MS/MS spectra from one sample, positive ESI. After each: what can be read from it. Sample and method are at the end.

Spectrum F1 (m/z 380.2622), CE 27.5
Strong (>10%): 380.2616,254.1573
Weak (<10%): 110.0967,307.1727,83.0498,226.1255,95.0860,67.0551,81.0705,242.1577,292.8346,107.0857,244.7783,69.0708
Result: Fragments with one fitting formula: 110.0967 C7H12N+, 83.0498 C5H7O+. Formula candidates: C22H38NO2S+ (71% of fragment height). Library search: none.

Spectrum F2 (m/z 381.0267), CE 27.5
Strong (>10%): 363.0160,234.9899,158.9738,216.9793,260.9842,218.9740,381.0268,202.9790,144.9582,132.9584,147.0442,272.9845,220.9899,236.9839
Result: Likely metal adduct ion.

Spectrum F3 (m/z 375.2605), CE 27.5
Strong (>10%): 375.2604 [C17H35N4O5+ (precursor)],143.1181 [C7H15N2O+],114.0918 [C6H12NO+],84.0815 [C5H10N+]
Weak (<10%): 315.2278 [C16H31N2O4+ (loss of CH4N2O)],333.2381 [C16H33N2O5+ (loss of CH2N2)],72.0816 [C4H10N+],70.0661 [C4H8N+],193.1334 [C11H17N2O+ (loss of C6H18N2O4)],238.1804 [C14H24NO2+ (loss of C3H11N3O3)],131.1180 [C6H15N2O+],157.0972 [C7H13N2O2+],93.0705 [C7H9+],72.0450 [C3H6NO+]
Result: Likely formula C17H34N4O5 ([M+H]+, ion C17H35N4O5+).

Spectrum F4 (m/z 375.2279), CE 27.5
Strong (>10%): 170.0965 [C12H12N+],375.2278 [C21H31N2O4+ (precursor)],171.1042 [C12H13N+•],144.0809 [C10H10N+],202.1466 [C13H18N2+•]
Weak (<10%): 201.1386 [C13H17N2+ (loss of C8H14O4)],177.0910
Result: Likely formula C21H30N2O4 ([M+H]+, ion C21H31N2O4+).

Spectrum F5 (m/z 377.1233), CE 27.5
Strong (>10%): 167.0704 [C9H11O3+],144.0810,347.1128 [C18H19O7+ (loss of CH2O)],329.1021 [C18H17O6+ (loss of CH4O2)],332.0895 [C17H16O7+•],359.1117,377.1238 [C19H21O8+ (precursor)],165.0552 [C9H9O3+],273.1243
Weak (<10%): 269.0806 [C16H13O4+ (loss of C3H8O4)],211.0761 [C14H11O2+ (loss of C5H10O6)],149.0599 [C9H9O2+],121.0652 [C8H9O+],181.0651 [C13H9O+ (loss of C6H12O7)]
Result: Likely formula C19H20O8 ([M+H]+, ion C19H21O8+).
Structure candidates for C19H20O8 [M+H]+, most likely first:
- COc1cc(C2Oc3c(OC)cc(C(=O)O)cc3C2CO)cc(OC)c1O (in silico): 0.10
- other: 0.90

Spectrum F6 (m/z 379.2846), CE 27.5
Strong (>10%): 379.2846 [C23H39O4+ (precursor)],287.2382 [C20H31O+ (loss of C3H8O3)],91.0549 [C7H7+],133.1015 [C10H13+],119.0858 [C9H11+],67.0551 [C5H7+],81.0707 [C6H9+],93.0708 [C7H9+],121.1013 [C9H13+],57.0709 [C4H9+],95.0861 [C7H11+],269.2274 [C20H29+ (loss of C3H10O4)],171.1172 [C13H15+],79.0551 [C6H7+]
Result: Likely the lipid MG 20:4 (C23H38O4, [M+H]+).

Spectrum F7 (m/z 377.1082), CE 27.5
Strong (>10%): 129.0548 [C6H9O3+],97.0290 [C5H5O2+],85.0291 [C4H5O2+]
Weak (<10%): 111.0445 [C6H7O2+],69.0343 [C4H5O+],127.0393 [C6H7O3+],81.0344 [C5H5O+],109.0288 [C6H5O2+],87.0083,105.0188,159.0289,99.0445
Result: Tentatively Furaneol 4-(6-malonylglucoside), CC1=C(OC2OC(COC(=O)CC(=O)O)C(O)C(O)C2O)C(=O)C(C)O1 or a related isomer (C15H20O11, [M+H]+).
Structure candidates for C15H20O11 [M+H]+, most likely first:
- Furaneol 4-(6-malonylglucoside), CC1=C(OC2OC(COC(=O)CC(=O)O)C(O)C(O)C2O)C(=O)C(C)O1: 0.52
- CC1=C(OC2OC(COC(=O)CC(=O)O)C(O)C(O)C2O)OC(C)C1=O: 0.05
- other: 0.43

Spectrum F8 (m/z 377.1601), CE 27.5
Strong (>10%): 144.0810,163.0754 [C10H11O2+],151.0391 [C8H7O3+],107.0497 [C7H7O+],181.0860 [C10H13O3+ (loss of C10H12O4)],178.0626 [C10H10O3+•],273.1234
Weak (<10%): 97.0654 [C6H9O+],137.0597 [C8H9O2+],207.1019 [C12H15O3+ (loss of C8H10O4)],195.0651 [C10H11O4+ (loss of C10H14O3)],289.1075 [C16H17O5+ (loss of C4H8O2)],131.0496 [C9H7O+],149.0598 [C9H9O2+]
Result: Likely formula C20H24O7 ([M+H]+, ion C20H25O7+).
Structure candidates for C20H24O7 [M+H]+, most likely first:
- COc1cc(C(=O)C(CO)Oc2ccc(CCCO)cc2OC)ccc1O (in silico): 0.14
- other: 0.86

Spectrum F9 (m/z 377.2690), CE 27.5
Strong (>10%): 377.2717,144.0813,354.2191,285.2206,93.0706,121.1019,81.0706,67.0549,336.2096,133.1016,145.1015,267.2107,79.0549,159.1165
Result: Fragments with one fitting formula: 145.1015 C11H13+, 144.0813 C10H10N+, 133.1016 C10H13+, 121.1019 C9H13+, 93.0706 C7H9+, 81.0706 C6H9+, 79.0549 C6H7+, 67.0549 C5H7+. No formula scored well. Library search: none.

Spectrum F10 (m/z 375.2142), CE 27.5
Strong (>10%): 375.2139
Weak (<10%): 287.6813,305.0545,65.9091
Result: Best ion formula, uncertain: C20H32NaO5+.

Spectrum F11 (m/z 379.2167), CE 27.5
Strong (>10%): 379.2160 [C19H31N4O2S+ (precursor)],114.0918 [C6H12NO+],361.2046,292.1362 [C16H22NO2S+ (loss of C3H9N3)],166.0436 [C7H8N3S+],279.1277 [C13H19N4OS+ (loss of C6H12O)],72.0817 [C4H10N+]
Weak (<10%): 281.1428 [C13H21N4OS+ (loss of C6H10O)],253.1117 [C11H17N4OS+ (loss of C8H14O)],72.0451 [C3H6NO+],248.1207,247.1555 [C13H19N4O+ (loss of C6H12OS)],70.0657 [C4H8N+],110.0967 [C7H12N+]
Result: Likely formula C19H30N4O2S ([M+H]+, ion C19H31N4O2S+).

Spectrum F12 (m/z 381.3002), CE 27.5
Strong (>10%): 289.2524 [C20H33O+ (loss of C3H8O3)],271.2420 [C20H31+ (loss of C3H10O4)],95.0860 [C7H11+],121.1016 [C9H13+],81.0707 [C6H9+],381.3006 [C23H41O4+ (precursor)],67.0552 [C5H7+],93.0704 [C7H9+],145.1010 [C11H13+],109.1016 [C8H13+],131.0858 [C10H11+],135.1170 [C10H15+],69.0706 [C5H9+],173.1324 [C13H17+]
Result: Likely the lipid MG 20:3 (C23H40O4, [M+H]+).

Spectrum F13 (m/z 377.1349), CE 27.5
Strong (>10%): 144.0809 [C10H10N+],273.1232 [C15H17N2O3+ (loss of C3H4O4)]
Weak (<10%): 377.1341 [C18H21N2O7+ (precursor)],291.1336 [C15H19N2O4+ (loss of C3H2O3)],130.0499 [C5H8NO3+],245.1283
Result: Likely formula C18H20N2O7 ([M+H]+, ion C18H21N2O7+).
Structure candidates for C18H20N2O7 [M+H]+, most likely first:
- O=C(O)CC(=O)OC(CCC(=O)NCCc1c[nH]c2ccccc12)C(=O)O (in silico): 0.10
- other: 0.90

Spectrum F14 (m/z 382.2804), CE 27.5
Strong (>10%): 382.2801 [C18H40NO7+ (precursor)],60.0454 [C2H6NO+],364.2692 [C18H38NO6+ (loss of H2O)]
Weak (<10%): 81.0707 [C6H9+],346.2593 [C18H36NO5+ (loss of 2 H2O)],95.0860 [C7H11+],328.2494 [C18H34NO4+ (loss of 3 H2O)],93.0706 [C7H9+],310.2383 [C18H32NO3+ (loss of H8O4)],121.1018 [C9H13+],99.0810 [C6H11O+],79.0551 [C6H7+],133.1016 [C10H13+],67.0552 [C5H7+]
Result: Likely formula C18H39NO7 ([M+H]+, ion C18H40NO7+).

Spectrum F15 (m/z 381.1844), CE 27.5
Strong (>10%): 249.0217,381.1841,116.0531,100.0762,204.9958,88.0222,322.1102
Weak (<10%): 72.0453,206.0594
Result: Precursor loses C3H9N to 322.1102. Fragments with one fitting formula: 100.0762 C5H10NO+. No formula scored well. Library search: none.

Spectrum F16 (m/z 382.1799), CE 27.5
Strong (>10%): 100.0762 [C5H10NO+],294.0794 [C14H16NO4S+ (loss of C4H12N2)],382.1793 [C18H28N3O4S+ (precursor)],72.0452 [C3H6NO+],72.0816 [C4H10N+]
Weak (<10%): 74.0972 [C4H12N+],167.0161 [C8H7O2S+],195.0112 [C9H7O3S+ (loss of C9H21N3O)],309.0915,192.9955
Result: Best ion formula, uncertain: C18H28N3O4S+.

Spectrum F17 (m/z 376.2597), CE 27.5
Strong (>10%): 376.2595 [C21H34N3O3+ (precursor)],302.1863 [C17H24N3O2+ (loss of C4H10O)],57.0708 [C4H9+],292.2020 [C16H26N3O2+ (loss of C5H8O)],209.1287 [C11H17N2O2+ (loss of C10H17NO)],293.1861 [C16H25N2O3+ (loss of C5H9N)]
Weak (<10%): 275.1760 [C16H23N2O2+ (loss of C5H11NO)],218.1285 [C12H16N3O+ (loss of C9H18O2)],126.0553 [C6H8NO2+],219.1139 [C12H15N2O2+ (loss of C9H19NO)],210.1127 [C11H16NO3+ (loss of C10H18N2)],358.2498,163.8402,364.8361
Result: Likely CC(C)(C)C(=O)Nc1cc(NC(=O)C(C)(C)C)cc(NC(=O)C(C)(C)C)c1 (C21H33N3O3, [M+H]+).
Structure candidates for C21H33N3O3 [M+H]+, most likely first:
- CC(C)(C)C(=O)Nc1cc(NC(=O)C(C)(C)C)cc(NC(=O)C(C)(C)C)c1: 0.74
- other: 0.26

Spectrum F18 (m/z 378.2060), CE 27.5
Strong (>10%): 118.0688 [C5H12NS+],70.0660 [C4H8N+],378.2058 [C16H32N3O5S+ (precursor)],231.1525 [C11H23N2OS+ (loss of C5H9NO4)],259.1476 [C12H23N2O2S+ (loss of C4H9NO3)]
Weak (<10%): 61.0116 [C2H5S+],86.0972 [C5H12N+],360.1944,112.0219,130.0323
Result: Likely formula C16H31N3O5S ([M+H]+, ion C16H32N3O5S+).
Structure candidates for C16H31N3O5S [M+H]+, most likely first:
- CCC(C)C(NC(=O)C(CCSC)NC)C(=O)NC(C(=O)O)C(C)O (in silico): 0.07
- CNC(CCSC)C(=O)NC(CC(C)C)C(=O)NC(C(=O)O)C(C)O (in silico): 0.06
- CSCCCC(N)C(=O)NC(CC(C)C)C(=O)NC(C(=O)O)C(C)O (in silico): 0.03
- other: 0.84

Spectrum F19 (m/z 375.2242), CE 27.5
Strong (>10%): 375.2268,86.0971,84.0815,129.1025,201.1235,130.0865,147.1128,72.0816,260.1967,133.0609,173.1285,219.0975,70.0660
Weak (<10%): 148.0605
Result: Fragments with one fitting formula: 173.1285 C8H17N2O2+, 147.1128 C6H15N2O2+, 130.0865 C6H12NO2+, 129.1025 C6H13N2O+, 86.0971 C5H12N+, 84.0815 C5H10N+. Commonly read as 86.0971 (leucine or isoleucine immonium), 84.0815 (lysine or pipecolate immonium), though other structures fit. Formula candidates: C16H31N4O6+ (87% of fragment height). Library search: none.

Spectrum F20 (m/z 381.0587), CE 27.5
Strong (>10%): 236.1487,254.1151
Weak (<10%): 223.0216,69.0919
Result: Best ion formula, uncertain: C18H14NaO8+.

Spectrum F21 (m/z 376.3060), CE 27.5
Strong (>10%): 187.1330 [C10H19O3+ (loss of C10H23NO2)],109.1017 [C8H13+],173.1173 [C9H17O3+],71.0500 [C4H7O+],155.1069 [C9H15O2+],67.0551 [C5H7+],125.0963 [C8H13O+],97.1018 [C7H13+],309.2427 [C19H33O3+ (loss of CH9NO2)],277.2162 [C18H29O2+ (loss of C2H13NO3)],81.0707 [C6H9+],155.1437 [C10H19O+],203.1279 [C10H19O4+ (loss of C10H23NO)],83.0863 [C6H11+]
Result: Likely formula C20H38O5 ([M+NH4]+, ion C20H42NO5+). Likely class: Fatty Acyls.

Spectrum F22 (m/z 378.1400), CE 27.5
Strong (>10%): 199.0603 [C9H11O5+ (loss of C6H13NO5)],140.0469 [C7H8O3+•],155.0704 [C8H11O3+],181.0859 [C10H13O3+ (loss of C5H11NO7)],137.0599 [C8H9O2+],151.0753 [C9H11O2+],119.0494 [C8H7O+],123.0443 [C7H7O2+],85.0290 [C4H5O2+],163.0391 [C9H7O3+],181.0500 [C9H9O4+ (loss of C6H15NO6)],91.0549 [C7H7+],95.0500 [C6H7O+]
Weak (<10%): 180.0867 [C6H14NO5+ (loss of C9H10O5)]
Result: Likely Glucosyringic acid, COc1cc(C(=O)O)cc(OC)c1OC1OC(CO)C(O)C(O)C1O or a close isomer (C15H20O10, [M+NH4]+).
Structure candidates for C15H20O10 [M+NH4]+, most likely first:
- Glucosyringic acid, COc1cc(C(=O)O)cc(OC)c1OC1OC(CO)C(O)C(O)C1O: 0.33
- Benzoic acid + 1O, 2MeO, O-Hex, COc1cc(C(=O)OC2OC(CO)C(O)C(O)C2O)cc(OC)c1O: 0.18
- other: 0.49

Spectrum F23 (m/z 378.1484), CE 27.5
Strong (>10%): 378.1482 [C18H24N3O4S+ (precursor)],257.1283 [C15H17N2O2+ (loss of C3H7NO2S)],229.1335 [C14H17N2O+ (loss of C4H7NO3S)],143.0690,241.0641 [C10H13N2O3S+ (loss of C8H11NO)],289.1004 [C15H17N2O2S+ (loss of C3H7NO2)],195.0587 [C9H11N2OS+ (loss of C9H13NO3)],98.0718 [C4H8N3+],246.0947 [C14H16NOS+ (loss of C4H8N2O3)],212.1071
Weak (<10%): 242.1035,154.0321 [C7H8NOS+],120.0115 [C3H6NO2S+],168.0475 [C8H10NOS+]
Result: Best ion formula, uncertain: C18H24N3O4S+.

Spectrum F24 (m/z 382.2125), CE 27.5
Strong (>10%): 382.2126 [C22H28N3O3+ (precursor)],252.1018 [C16H14NO2+ (loss of C6H14N2O)],72.0816 [C4H10N+],294.1120 [C18H16NO3+ (loss of C4H12N2)],365.1859 [C22H25N2O3+ (loss of NH3)]
Weak (<10%): 89.1080 [C4H13N2+],91.0549
Result: Likely formula C22H27N3O3 ([M+H]+, ion C22H28N3O3+).

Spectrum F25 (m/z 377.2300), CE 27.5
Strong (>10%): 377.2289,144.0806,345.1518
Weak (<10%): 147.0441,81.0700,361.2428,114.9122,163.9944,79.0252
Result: Fragments with one fitting formula: 144.0806 C10H10N+, 81.0700 C6H9+. No formula scored well. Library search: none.

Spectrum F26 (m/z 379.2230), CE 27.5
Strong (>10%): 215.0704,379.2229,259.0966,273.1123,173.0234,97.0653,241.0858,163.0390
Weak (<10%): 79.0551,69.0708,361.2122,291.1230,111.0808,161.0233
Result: Likely formula C20H30N2O5 ([M+H]+, ion C20H31N2O5+). Some main peaks are unassigned, so the spectrum may be mixed.

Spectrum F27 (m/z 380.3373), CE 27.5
Strong (>10%): 363.3106 [C20H43O5+ (loss of NH3)],89.0604,57.0709 [C4H9+],71.0864 [C5H11+],195.1228 [C8H19O5+ (loss of C12H27N)],85.1018 [C6H13+],133.0857
Weak (<10%): 363.2645,69.0708,177.1124
Result: Likely 3,6,9,12-Tetraoxatetracosan-1-ol, CCCCCCCCCCCCOCCOCCOCCOCCO or a close isomer (C20H42O5, [M+NH4]+).
Structure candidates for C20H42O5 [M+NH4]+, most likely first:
- 3,6,9,12-Tetraoxatetracosan-1-ol, CCCCCCCCCCCCOCCOCCOCCOCCO: 0.77
- 2-[2-[2-[2-(9-methylundecoxy)ethoxy]ethoxy]ethoxy]ethanol, CCC(C)CCCCCCCCOCCOCCOCCOCCO: 0.03
- 2-[2-[2-[2-(10-methylundecoxy)ethoxy]ethoxy]ethoxy]ethanol, CC(C)CCCCCCCCCOCCOCCOCCOCCO: 0.03
- other: 0.17

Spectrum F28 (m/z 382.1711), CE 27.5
Strong (>10%): 220.1180 [C9H18NO5+ (loss of C6H10O5)],90.0556 [C3H8NO2+],202.1075 [C9H16NO4+ (loss of C6H12O6)],184.0971 [C9H14NO3+ (loss of C6H14O7)],116.0344 [C4H6NO3+]
Weak (<10%): 124.0760 [C7H10NO+],98.0242 [C4H4NO2+],72.0452 [C3H6NO+],85.0291 [C4H5O2+],142.0865 [C7H12NO2+],103.0756 [C5H11O2+],85.0652,69.0706,382.1684 [C15H28NO10+ (precursor)]
Result: Tentatively CC(C)(COC1OC(CO)C(O)C(O)C1O)C(O)C(=O)NCCC(=O)O or a related isomer (C15H27NO10, [M+H]+).
Structure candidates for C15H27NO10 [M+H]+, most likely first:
- CC(C)(COC1OC(CO)C(O)C(O)C1O)C(O)C(=O)NCCC(=O)O: 0.23
- other: 0.77

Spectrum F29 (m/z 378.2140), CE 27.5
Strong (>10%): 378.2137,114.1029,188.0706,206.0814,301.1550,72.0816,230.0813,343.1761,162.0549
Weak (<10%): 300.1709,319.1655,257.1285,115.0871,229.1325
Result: Formula candidates: C18H28N5O4+ (87% of fragment height). The first would be C18H27N5O4 as [M+H]+. Under C18H28N5O4+: main product ions: 343.1761 C18H23N4O3+, 319.1655 C17H23N2O4+, 301.1550 C17H21N2O3+, 300.1709 C17H22N3O2+, 257.1285 C15H17N2O2+, 230.0813 C13H12NO3+, 206.0814 C11H12NO3+, 188.0706 C11H10NO2+, 162.0549 C9H8NO2+, 115.0871 C5H11N2O+, 114.1029 C5H12N3+, 72.0816 C4H10N+. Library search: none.

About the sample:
Study organism: Selaginella moellendorffii
Instrument: Q Exactive
Dataset: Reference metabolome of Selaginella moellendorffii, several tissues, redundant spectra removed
